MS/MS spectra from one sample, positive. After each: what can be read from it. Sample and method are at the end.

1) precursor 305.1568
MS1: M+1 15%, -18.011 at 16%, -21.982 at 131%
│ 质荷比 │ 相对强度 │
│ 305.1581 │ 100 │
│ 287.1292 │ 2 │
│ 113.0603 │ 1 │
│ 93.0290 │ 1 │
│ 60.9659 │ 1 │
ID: The ion is C12H26NaO7+. Another ion of the same compound would help confirm this. Elutes at 0.4 min. CE 40.

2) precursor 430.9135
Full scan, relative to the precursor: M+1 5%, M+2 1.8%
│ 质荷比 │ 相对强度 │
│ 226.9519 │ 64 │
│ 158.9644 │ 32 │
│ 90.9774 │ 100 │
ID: Likely salt cluster ion: C6H6O12Na7+. Confidence 0.84. Elutes at 0.4 min. CE 40.

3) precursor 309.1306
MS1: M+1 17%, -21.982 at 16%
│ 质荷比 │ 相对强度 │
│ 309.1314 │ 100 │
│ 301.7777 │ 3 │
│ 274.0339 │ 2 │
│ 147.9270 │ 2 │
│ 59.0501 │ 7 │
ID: The ion is C12H17N6O4+. Another ion of the same compound would help confirm this. Elutes at 0.4 min. CE 40.

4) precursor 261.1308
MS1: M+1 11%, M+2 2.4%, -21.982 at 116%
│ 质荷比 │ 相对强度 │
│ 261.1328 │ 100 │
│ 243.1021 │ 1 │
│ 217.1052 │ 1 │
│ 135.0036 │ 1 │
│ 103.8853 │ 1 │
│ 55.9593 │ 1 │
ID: Ion formula probably C10H22NaO6+. This scan alone may not settle the call. Elutes at 0.4 min. CE 40.

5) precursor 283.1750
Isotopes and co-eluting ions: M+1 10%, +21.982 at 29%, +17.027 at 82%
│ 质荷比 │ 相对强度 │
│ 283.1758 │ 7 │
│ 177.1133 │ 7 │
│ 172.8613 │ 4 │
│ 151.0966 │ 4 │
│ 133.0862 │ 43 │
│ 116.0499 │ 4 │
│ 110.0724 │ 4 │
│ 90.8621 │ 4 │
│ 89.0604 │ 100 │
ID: Likely Hexaethylene glycol, OCCOCCOCCOCCOCCOCCO (C12H26O7, [M+H]+). Class: Organooxygen compounds. Confidence 0.82. Elutes at 0.4 min. CE 40.
Peak assignments: 89.0604 C4H9O2+ from *CCOCCO; 133.0862 C6H13O3+ from *CCOCCOCCO; 151.0966 C6H15O4+ from *OCCOCCOCCO; 177.1133 C8H17O4+ from *CCOCCOCCOCCO; 283.1758 C12H27O7+ (precursor)
Chance of each structure for C12H26O7 [M+H]+: Hexaethylene glycol, OCCOCCOCCOCCOCCOCCO 0.82; something else 0.18

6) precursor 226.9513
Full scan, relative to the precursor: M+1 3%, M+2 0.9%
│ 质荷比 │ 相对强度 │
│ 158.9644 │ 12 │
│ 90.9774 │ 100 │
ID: Likely salt cluster ion: C3H3O6Na4+. Confidence 0.97. Elutes at 0.4 min. CE 40.

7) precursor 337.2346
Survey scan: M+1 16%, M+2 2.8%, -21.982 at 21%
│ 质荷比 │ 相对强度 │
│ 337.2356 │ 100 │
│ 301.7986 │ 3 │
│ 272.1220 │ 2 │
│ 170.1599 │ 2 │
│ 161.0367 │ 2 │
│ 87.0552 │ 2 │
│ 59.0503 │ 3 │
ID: The ion is C18H34NaO4+. Another ion of the same compound would help confirm this. Elutes at 0.4 min. CE 40.

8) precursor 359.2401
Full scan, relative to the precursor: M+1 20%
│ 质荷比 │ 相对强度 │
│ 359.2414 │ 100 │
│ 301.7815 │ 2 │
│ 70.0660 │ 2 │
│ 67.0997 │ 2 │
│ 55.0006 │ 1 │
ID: The ion is C15H31N6O4+. This scan alone may not settle the call. Elutes at 0.4 min. CE 40.

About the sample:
Organism: Homo sapiens; Rickettsia parkeri
MS platform: Thermo Q Exactive HF hybrid Orbitrap
Sample: treatment: Rickettsia parkeri infection; strain: A549; time: 4 days; material: A549 cells
Study: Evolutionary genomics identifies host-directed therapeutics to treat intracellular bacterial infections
